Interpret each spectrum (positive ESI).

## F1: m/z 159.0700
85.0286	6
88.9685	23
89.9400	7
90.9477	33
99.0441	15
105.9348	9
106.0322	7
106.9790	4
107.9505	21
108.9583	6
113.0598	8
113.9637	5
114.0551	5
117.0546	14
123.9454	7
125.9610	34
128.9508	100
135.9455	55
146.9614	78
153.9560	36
Reads as inorganic or metal-containing ion. This scan alone may not settle the call. tR 14.4 min.

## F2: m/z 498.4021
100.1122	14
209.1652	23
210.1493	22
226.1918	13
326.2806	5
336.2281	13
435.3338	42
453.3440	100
Ion formula probably C25H56NO8+. This spectrum alone may not be enough to confirm it. tR 14.5 min.
Peak assignments: m/z 453.3440 C23H49O8+ (C2H7N lost) | m/z 210.1493 C12H20NO2+

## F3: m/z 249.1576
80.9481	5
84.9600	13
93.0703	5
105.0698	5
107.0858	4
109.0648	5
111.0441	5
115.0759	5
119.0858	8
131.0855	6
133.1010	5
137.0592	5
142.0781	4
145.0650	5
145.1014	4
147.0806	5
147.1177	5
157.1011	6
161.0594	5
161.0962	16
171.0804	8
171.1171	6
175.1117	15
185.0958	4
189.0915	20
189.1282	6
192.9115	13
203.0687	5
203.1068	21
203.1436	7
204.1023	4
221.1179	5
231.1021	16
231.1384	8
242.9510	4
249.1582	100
Composition C12H22N2NaO2+; not identified further. Another ion of the same compound would help confirm this. tR 14.8 min.

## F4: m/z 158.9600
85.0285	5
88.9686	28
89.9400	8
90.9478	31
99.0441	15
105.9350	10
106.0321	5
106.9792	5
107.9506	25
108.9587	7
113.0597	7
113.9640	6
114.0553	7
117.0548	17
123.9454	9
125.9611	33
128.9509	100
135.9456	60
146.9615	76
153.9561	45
Reads as inorganic or metal-containing ion. tR 14.4 min.

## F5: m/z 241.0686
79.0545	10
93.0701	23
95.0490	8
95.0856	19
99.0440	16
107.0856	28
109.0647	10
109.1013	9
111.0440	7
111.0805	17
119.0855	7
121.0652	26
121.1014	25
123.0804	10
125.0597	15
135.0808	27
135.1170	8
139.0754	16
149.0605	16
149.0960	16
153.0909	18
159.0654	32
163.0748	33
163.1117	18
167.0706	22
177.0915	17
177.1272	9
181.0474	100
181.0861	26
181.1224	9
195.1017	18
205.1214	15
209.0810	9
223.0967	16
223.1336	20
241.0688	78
[M+Na]+ of C9H14O6; a weak lead is triacetin, CC(=O)OCC(COC(C)=O)OC(C)=O or something close to it. tR 14.7 min.
Peak assignments: m/z 241.0688 C9H14NaO6+ precursor | m/z 181.0474 C7H10NaO4+ (C2H4O2 lost) | m/z 167.0706 C9H11O3+ (H3NaO3 lost) | m/z 159.0654 C7H11O4+ (C2H3NaO2 lost) | m/z 149.0605 C9H9O2+ (H5NaO4 lost) | m/z 139.0754 C8H11O2+ | m/z 125.0597 C7H9O2+ | m/z 123.0804 C8H11O+ | m/z 121.0652 C8H9O+ | m/z 111.0805 C7H11O+ | m/z 111.0440 C6H7O2+ | m/z 109.0647 C7H9O+ | m/z 99.0440 C5H7O2+ | m/z 95.0856 C7H11+ | m/z 95.0490 C6H7O+ | m/z 93.0701 C7H9+ | m/z 79.0545 C6H7+

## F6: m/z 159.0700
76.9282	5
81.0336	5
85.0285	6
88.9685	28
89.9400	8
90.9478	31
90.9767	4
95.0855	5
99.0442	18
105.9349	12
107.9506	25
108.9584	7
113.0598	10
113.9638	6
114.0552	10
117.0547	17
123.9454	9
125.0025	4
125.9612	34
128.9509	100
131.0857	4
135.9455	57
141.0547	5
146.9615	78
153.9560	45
Reads as inorganic or metal-containing ion. This scan alone may not settle the call. tR 14.9 min.

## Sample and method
Source given for the study: environmental samples
Instrument: Q Exactive
Preparation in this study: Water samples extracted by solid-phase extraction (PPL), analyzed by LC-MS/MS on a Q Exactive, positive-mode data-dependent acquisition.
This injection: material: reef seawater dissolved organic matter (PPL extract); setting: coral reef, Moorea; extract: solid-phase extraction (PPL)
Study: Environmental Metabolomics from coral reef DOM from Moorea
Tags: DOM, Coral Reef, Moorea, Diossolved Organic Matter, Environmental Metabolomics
